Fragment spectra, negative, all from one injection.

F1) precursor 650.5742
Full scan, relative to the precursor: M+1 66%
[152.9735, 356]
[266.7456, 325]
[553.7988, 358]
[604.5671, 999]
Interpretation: Likely inorganic or metal-containing ion. Elutes at 761 s. CE 25.

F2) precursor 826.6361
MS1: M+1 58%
[89.0236, 41]
[101.0238, 53] C4H5O3-
[168.0428, 52] C4H11NO4P-
[253.2181, 61] C16H29O2-
[255.2337, 61] C16H31O2-
[281.2496, 999] C18H33O2-
[309.2810, 794] C20H37O2-
[337.3125, 413] C22H41O2-
[365.3448, 43]
[826.6364, 264] C47H89NO8P- precursor
Interpretation: Best ion formula, uncertain: C47H89NO8P-. Likely class: Glycerophospholipids. Elutes at 761 s. CE 25.

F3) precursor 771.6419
[78.9582, 134]
[168.0430, 378] C4H11NO4P-
[281.2495, 41] C18H33O2-
[282.2538, 29]
[283.2658, 13]
[284.2711, 14]
[307.2651, 60] C20H35O2-
[308.2694, 36]
[310.2860, 13]
[771.6423, 999] C44H88N2O6P- precursor
Interpretation: C44H88N2O6P-; most likely C44H89N2O6P as [M-H]-. No structure assigned. Likely class: Sphingolipids. The spectrum may be mixed. Elutes at 762 s. CE 25.

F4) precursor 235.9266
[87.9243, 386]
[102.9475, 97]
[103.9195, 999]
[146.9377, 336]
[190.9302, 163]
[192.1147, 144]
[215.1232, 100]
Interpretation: Likely inorganic or metal-containing ion. Elutes at 762 s. CE 25.

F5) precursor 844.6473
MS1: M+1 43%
[168.0427, 20]
[279.2337, 144] C18H31O2-
[281.2506, 43]
[307.2656, 117] C20H35O2-
[309.2808, 29]
[335.2969, 999] C22H39O2-
[448.3212, 27]
[466.3318, 79] C23H49NO6P-
[757.5795, 26]
[784.6276, 599]
Interpretation: Tentatively the lipid PC O-38:2 (C46H90NO7P, [M+HCOO]-). Elutes at 762 s. CE 25.

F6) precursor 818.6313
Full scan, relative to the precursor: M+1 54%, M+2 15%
[253.2181, 41] C16H29O2-
[255.2335, 45] C16H31O2-
[281.2496, 999] C18H33O2-
[309.2806, 172] C20H37O2-
[357.2807, 49] C24H37O2-
[494.3627, 64] C25H53NO6P-
[758.6102, 490] C43H85NO7P- (C2H4O2 lost)
Interpretation: Tentatively the lipid PC O-36:1 (C44H88NO7P, [M+HCOO]-). Elutes at 762 s. CE 25.

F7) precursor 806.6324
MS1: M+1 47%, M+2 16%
[255.2337, 598] C16H31O2-
[269.2496, 999] C17H33O2-
[281.2504, 90] C18H33O2-
[282.2542, 80]
[297.2831, 57]
[330.2524, 69]
[357.2824, 96]
[494.3633, 97] C25H53NO6P-
[648.0325, 41]
[746.6088, 782] C42H85NO7P- (C2H4O2 lost)
Interpretation: Tentatively the lipid PC O-35:0 (C43H88NO7P, [M+HCOO]-). Elutes at 763 s. CE 25.

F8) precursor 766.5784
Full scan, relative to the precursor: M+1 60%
[271.1241, 74]
[283.2646, 105] C18H35O2-
[303.2334, 294] C20H31O2-
[305.2498, 999] C20H33O2-
[319.2652, 483] C21H35O2-
[333.2834, 88]
[464.3201, 67]
[478.3316, 102] C24H49NO6P-
[695.2661, 64]
[766.5757, 256] C44H81NO7P- precursor
Interpretation: C44H81NO7P-; most likely C44H82NO7P as [M-H]-. No structure assigned. This scan alone may not settle the call. Elutes at 763 s. CE 25.

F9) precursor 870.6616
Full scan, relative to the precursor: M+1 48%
[78.9583, 146]
[152.9957, 263] C3H6O5P-
[281.2513, 266]
[335.2974, 999] C22H39O2-
[361.3127, 361] C24H41O2-
[365.3430, 438] C24H45O2-
[492.3522, 130]
[501.3393, 264]
[783.5999, 345]
[810.6442, 865]
Interpretation: Tentatively the lipid PC O-40:3 (C48H92NO7P, [M+HCOO]-). This scan alone may not settle the call. Elutes at 764 s. CE 25.

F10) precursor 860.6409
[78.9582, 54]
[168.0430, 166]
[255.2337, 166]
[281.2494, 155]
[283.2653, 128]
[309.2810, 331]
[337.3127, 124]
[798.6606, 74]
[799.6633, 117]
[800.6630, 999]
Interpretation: Best ion formula, uncertain: C47H91NO10P-. The spectrum may be mixed. Elutes at 764 s. CE 25.

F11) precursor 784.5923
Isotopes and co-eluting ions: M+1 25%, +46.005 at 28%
[279.2344, 125] C18H31O2-
[281.2487, 117] C18H33O2-
[283.2651, 309] C18H35O2-
[307.2654, 272] C20H35O2-
[309.2818, 78] C20H37O2-
[321.2809, 999] C21H37O2-
[335.2969, 806] C22H39O2-
[448.3211, 51] C23H47NO5P-
[466.3333, 64]
[480.3141, 63]
Interpretation: Best ion formula, uncertain: C44H83NO8P-. Elutes at 764 s. CE 25.

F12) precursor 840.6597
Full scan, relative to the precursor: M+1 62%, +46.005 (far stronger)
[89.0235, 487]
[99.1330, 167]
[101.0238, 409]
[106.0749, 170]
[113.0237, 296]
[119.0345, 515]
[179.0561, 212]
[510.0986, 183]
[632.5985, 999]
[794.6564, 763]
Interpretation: Composition C48H90NO10-; not identified further. Elutes at 765 s. CE 25.

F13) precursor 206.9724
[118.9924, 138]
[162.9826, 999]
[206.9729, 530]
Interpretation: Likely inorganic or metal-containing ion. This scan alone may not settle the call. Elutes at 766 s. CE 25.

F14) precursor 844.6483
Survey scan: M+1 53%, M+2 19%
[78.9581, 140]
[152.9954, 250] C3H6O5P-
[279.2344, 207] C18H31O2-
[281.2491, 259] C18H33O2-
[307.2654, 999] C20H35O2-
[335.2972, 787] C22H39O2-
[339.3283, 339] C22H43O2-
[475.3210, 237] C25H48O6P-
[757.5774, 351] C43H82O8P- (C4H9NO lost)
[784.6269, 780] C45H87NO7P- (C2H4O2 lost)
Interpretation: Tentatively the lipid PC O-38:2 (C46H90NO7P, [M+HCOO]-). Elutes at 769 s. CE 25.

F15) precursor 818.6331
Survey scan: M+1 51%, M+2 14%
[253.2180, 49] C16H29O2-
[255.2338, 45] C16H31O2-
[281.2497, 999] C18H33O2-
[309.2804, 129] C20H37O2-
[328.2351, 25]
[357.2807, 99] C24H37O2-
[476.3536, 41] C25H51NO5P-
[494.3655, 64]
[555.7667, 27]
[758.6101, 465] C43H85NO7P- (C2H4O2 lost)
Interpretation: Tentatively the lipid PC O-36:1 (C44H88NO7P, [M+HCOO]-). Elutes at 769 s. CE 25.

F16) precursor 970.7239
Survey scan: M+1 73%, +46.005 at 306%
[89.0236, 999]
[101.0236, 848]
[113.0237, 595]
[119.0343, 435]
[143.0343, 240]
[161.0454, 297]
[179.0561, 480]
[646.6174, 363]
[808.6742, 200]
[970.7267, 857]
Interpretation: Composition C54H100NO13-; not identified further. Elutes at 770 s. CE 25.

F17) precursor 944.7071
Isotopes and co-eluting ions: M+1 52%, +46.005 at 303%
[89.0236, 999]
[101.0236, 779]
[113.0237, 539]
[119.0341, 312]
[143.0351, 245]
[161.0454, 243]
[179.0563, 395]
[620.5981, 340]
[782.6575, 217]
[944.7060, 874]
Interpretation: Composition C52H98NO13-; not identified further. Elutes at 771 s. CE 25.

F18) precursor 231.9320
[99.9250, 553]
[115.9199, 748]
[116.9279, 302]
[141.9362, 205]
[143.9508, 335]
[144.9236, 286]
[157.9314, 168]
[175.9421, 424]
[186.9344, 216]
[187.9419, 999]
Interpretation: Likely inorganic or metal-containing ion. Elutes at 771 s. CE 25.

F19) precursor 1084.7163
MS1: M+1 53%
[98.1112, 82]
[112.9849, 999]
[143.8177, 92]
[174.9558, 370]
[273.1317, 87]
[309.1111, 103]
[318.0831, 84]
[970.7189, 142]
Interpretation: Best ion formula, uncertain: C56H103NNaO17-. This ion alone may not settle the call. Elutes at 771 s. CE 25.

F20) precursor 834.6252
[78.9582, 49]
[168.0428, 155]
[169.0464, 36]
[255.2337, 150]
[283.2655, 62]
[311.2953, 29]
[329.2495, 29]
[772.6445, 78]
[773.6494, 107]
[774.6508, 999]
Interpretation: Best ion formula, uncertain: C45H89NO10P-. The spectrum may be mixed. Elutes at 772 s. CE 25.

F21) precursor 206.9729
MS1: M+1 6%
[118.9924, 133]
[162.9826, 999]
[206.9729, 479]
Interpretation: Likely inorganic or metal-containing ion. This scan alone may not settle the call. Elutes at 773 s. CE 25.

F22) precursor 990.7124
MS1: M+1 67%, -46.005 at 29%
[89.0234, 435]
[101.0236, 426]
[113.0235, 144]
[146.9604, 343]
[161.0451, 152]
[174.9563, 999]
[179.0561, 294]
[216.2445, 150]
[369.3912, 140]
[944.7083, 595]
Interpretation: Composition C53H100NO15-; not identified further. Elutes at 773 s. CE 25.

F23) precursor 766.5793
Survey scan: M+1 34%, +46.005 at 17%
[201.1445, 65]
[259.2442, 67] C19H31-
[283.2649, 206] C18H35O2-
[291.2329, 488] C19H31O2-
[303.2337, 422] C20H31O2-
[305.2497, 999] C20H33O2-
[478.3281, 101]
[579.2535, 68]
[689.3307, 67]
[766.5723, 211] C44H81NO7P- precursor
Interpretation: Best ion formula, uncertain: C44H81NO7P-. Elutes at 775 s. CE 25.

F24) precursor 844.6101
[89.0235, 364]
[152.9954, 597] C3H6O5P-
[281.2494, 390] C18H33O2-
[307.2656, 780] C20H35O2-
[335.2974, 989] C22H39O2-
[339.3287, 700] C22H43O2-
[422.4012, 483] C27H52NO2-
[475.3218, 376] C25H48O6P-
[757.5789, 655] C43H82O8P- (C3H5NO2 lost)
[784.6287, 999]
Interpretation: Composition C46H87NO10P-; not identified further. Likely class: Glycerophospholipids. The spectrum may be mixed. Elutes at 775 s. CE 25.

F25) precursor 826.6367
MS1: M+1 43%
[253.2182, 249] C16H29O2-
[255.2340, 118] C16H31O2-
[281.2497, 999] C18H33O2-
[283.2656, 143] C18H35O2-
[309.2811, 90] C20H37O2-
[335.2969, 478] C22H39O2-
[337.3125, 538] C22H41O2-
[363.3285, 193] C24H43O2-
[365.3440, 78] C24H45O2-
[826.6362, 322] C47H89NO8P- precursor
Interpretation: Composition C47H89NO8P-; not identified further. Likely class: Glycerophospholipids. This scan alone may not settle the call. Elutes at 775 s. CE 25.

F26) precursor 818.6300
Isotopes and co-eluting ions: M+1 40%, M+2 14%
[162.0959, 28]
[253.2181, 53] C16H29O2-
[255.2345, 66] C16H31O2-
[281.2498, 999] C18H33O2-
[309.2806, 111] C20H37O2-
[327.2357, 55]
[357.2823, 172]
[494.3638, 46] C25H53NO6P-
[758.6082, 487] C43H85NO7P- (C2H4O2 lost)
Interpretation: Tentatively the lipid PC O-36:1 (C44H88NO7P, [M+HCOO]-). Elutes at 776 s. CE 25.

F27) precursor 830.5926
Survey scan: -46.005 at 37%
[168.0425, 39]
[253.2172, 51] C16H29O2-
[281.2495, 999] C18H33O2-
[295.2648, 53] C19H35O2-
[301.9022, 40]
[309.2818, 56] C20H37O2-
[355.2657, 265] C24H35O2-
[492.3488, 41] C25H51NO6P-
[770.5848, 270] C44H83O8P-•
[771.6406, 100]
Interpretation: Best ion formula, uncertain: C45H85NO10P-. Likely class: Glycerophospholipids. Elutes at 776 s. CE 25.

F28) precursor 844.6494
[78.9581, 301]
[152.9955, 506] C3H6O5P-
[281.2505, 486]
[307.2657, 607] C20H35O2-
[335.2968, 996] C22H39O2-
[339.3278, 696] C22H43O2-
[422.4014, 427] C27H52NO2-
[475.3217, 463] C25H48O6P-
[757.5771, 712] C43H82O8P- (C4H9NO lost)
[784.6293, 999]
Interpretation: Best ion formula, uncertain: C47H91NO9P-. The spectrum may be mixed. Elutes at 777 s. CE 25.

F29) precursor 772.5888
[78.9581, 416]
[122.9848, 58] C2H4O4P-
[168.0429, 919] C4H11NO4P-
[169.0464, 92]
[255.2337, 176] C16H31O2-
[281.2499, 656] C18H33O2-
[283.2654, 429] C18H35O2-
[295.2661, 131] C19H35O2-
[309.2810, 999] C20H37O2-
[337.3148, 66]
Interpretation: C43H83NO8P-; most likely C43H84NO8P as [M-H]-. No structure assigned. Likely class: Glycerophospholipids. The spectrum may be mixed. Elutes at 777 s. CE 25.
Possible structures for C43H84NO8P [M-H]- (probability): CCCCCCC=CCCCCCCCCCCCC(=O)OC(COC(=O)CCCCCCCCCCCCCCC)COP(=O)(O)OCCN(C)C, p=7%; PE-NMe2(18:1(11Z)/18:0), CCCCCCC=CCCCCCCCCCC(=O)OCC(COP(=O)(O)OCCN(C)C)OC(=O)CCCCCCCCCCCCCCCCC, p=7%; PE-NMe2(14:0/22:1(13Z)), CCCCCCCCC=CCCCCCCCCCCCC(=O)OC(COC(=O)CCCCCCCCCCCCC)COP(=O)(O)OCCN(C)C, p=5%; PE-NMe2(20:1(11Z)/16:0), CCCCCCCCC=CCCCCCCCCCC(=O)OCC(COP(=O)(O)OCCN(C)C)OC(=O)CCCCCCCCCCCCCCC, p=4%; none of these, p=77%

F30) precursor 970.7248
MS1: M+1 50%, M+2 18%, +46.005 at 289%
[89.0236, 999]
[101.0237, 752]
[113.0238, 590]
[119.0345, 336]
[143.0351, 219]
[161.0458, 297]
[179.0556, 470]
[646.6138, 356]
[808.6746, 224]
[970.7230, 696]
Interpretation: Composition C54H100NO13-; not identified further. Elutes at 778 s. CE 25.

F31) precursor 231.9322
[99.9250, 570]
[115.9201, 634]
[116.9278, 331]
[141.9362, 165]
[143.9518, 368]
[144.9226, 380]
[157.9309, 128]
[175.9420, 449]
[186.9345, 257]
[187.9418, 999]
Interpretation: Likely inorganic or metal-containing ion. Elutes at 779 s. CE 25.

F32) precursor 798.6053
[78.9582, 403]
[122.9847, 47] C2H4O4P-
[168.0429, 999] C4H11NO4P-
[169.0466, 93]
[281.2496, 121] C18H33O2-
[309.2809, 223] C20H37O2-
[337.3126, 44] C22H41O2-
Interpretation: C45H85NO8P-; most likely C45H86NO8P as [M-H]-. No structure assigned. Likely class: Glycerophospholipids. This scan alone may not settle the call. The spectrum may be mixed. Elutes at 779 s. CE 25.

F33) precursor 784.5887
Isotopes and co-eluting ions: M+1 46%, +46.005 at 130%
[255.2330, 131] C16H31O2-
[279.2337, 154] C18H31O2-
[281.2501, 185] C18H33O2-
[293.2510, 214]
[297.2807, 321] C19H37O2-
[307.2646, 999] C20H35O2-
[321.2820, 193]
[335.2966, 618] C22H39O2-
[336.3015, 171]
[337.3096, 98]
Interpretation: Best ion formula, uncertain: C44H83NO8P-. Elutes at 780 s. CE 25.

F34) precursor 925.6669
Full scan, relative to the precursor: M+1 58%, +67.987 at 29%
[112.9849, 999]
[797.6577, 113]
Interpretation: Best ion formula, uncertain: C49H95N2NaO10P-. This ion alone may not settle the call. Elutes at 781 s. CE 25.

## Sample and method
Sample origin: Homo sapiens
Instrument: ABI Sciex 6600 TripleTOF
Study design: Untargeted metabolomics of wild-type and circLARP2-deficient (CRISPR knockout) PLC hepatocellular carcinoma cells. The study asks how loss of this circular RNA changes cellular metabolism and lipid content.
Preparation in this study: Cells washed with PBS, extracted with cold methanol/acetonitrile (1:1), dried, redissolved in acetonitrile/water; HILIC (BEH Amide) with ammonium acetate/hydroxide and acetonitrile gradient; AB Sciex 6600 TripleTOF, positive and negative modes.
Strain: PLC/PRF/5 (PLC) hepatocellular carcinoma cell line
Material: Cultured cells
Genotype: circLARP2 knockout
Sample: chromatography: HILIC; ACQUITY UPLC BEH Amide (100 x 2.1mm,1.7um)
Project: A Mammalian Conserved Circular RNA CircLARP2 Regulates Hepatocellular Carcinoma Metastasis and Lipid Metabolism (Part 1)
